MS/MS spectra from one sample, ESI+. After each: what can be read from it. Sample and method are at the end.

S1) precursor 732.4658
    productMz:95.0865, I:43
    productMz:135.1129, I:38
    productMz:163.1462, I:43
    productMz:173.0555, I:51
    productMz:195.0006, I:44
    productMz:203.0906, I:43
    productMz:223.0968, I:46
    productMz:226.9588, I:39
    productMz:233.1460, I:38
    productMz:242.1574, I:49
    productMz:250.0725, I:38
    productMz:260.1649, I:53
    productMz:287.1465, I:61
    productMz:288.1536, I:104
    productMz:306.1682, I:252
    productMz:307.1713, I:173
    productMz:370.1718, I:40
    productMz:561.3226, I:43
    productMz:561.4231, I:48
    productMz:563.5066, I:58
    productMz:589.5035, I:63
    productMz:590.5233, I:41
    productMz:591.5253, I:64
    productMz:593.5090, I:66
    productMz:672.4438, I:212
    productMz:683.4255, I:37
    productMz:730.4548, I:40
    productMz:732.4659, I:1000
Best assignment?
Losses from the precursor: C2H4O2 to 672.4438. Fragments with one fitting formula: 95.0865 C7H11+. It comes off at 8.3 min.

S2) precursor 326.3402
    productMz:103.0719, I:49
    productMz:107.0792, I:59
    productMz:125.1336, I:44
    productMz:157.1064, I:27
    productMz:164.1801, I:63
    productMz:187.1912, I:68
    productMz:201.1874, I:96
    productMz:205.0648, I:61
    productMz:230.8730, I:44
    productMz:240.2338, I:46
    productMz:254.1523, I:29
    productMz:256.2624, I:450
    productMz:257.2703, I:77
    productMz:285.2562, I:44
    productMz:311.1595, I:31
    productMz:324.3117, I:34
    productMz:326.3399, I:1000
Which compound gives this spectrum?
Assigned ions: 256.2624 C16H34NO+, 125.1336 C9H17+. Likely amylamine-C16:0, CCCCCCCCCCCCCCCC(=O)NCCCCC or a close isomer (C21H43NO, [M+H]+). It comes off at 8.2 min.
Chance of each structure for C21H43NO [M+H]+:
amylamine-C16:0, CCCCCCCCCCCCCCCC(=O)NCCCCC 0.11
something else 0.89

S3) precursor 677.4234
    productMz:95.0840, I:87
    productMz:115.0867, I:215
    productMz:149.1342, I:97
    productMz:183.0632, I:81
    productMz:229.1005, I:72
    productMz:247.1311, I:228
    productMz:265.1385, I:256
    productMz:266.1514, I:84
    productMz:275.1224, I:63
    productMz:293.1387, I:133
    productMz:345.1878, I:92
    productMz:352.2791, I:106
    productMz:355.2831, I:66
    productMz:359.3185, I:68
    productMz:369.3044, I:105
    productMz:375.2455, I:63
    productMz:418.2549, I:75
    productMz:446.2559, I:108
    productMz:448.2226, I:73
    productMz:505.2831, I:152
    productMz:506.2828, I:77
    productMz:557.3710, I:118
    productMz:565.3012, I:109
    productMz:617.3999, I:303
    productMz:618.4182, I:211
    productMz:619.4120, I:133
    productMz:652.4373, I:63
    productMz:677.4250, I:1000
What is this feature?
Losses from the precursor: C2H4O2 to 617.3999. Fragments with one fitting formula: 115.0867 C5H11N2O+. It comes off at 8.2 min.

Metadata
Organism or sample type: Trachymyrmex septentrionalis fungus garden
Acquired on: maXis
Study design: Fungus gardens of the ant Trachymyrmex septentrionalis were extracted and profiled by LC-MS/MS for metabolomics. Samples are numbered fungus garden extracts with no explicit treatment groups, alongside methanol blanks and standard mixes.
Material: fungus garden
Extract: DCM:MeOH 2:1
Method: C18 UHPLC, maXis Q-TOF ESI
Study: 20180213 NSF FGA metadata MassIVE
Tags: Fungus-growing Ants, Trachymyrmex septentrionalis
Repository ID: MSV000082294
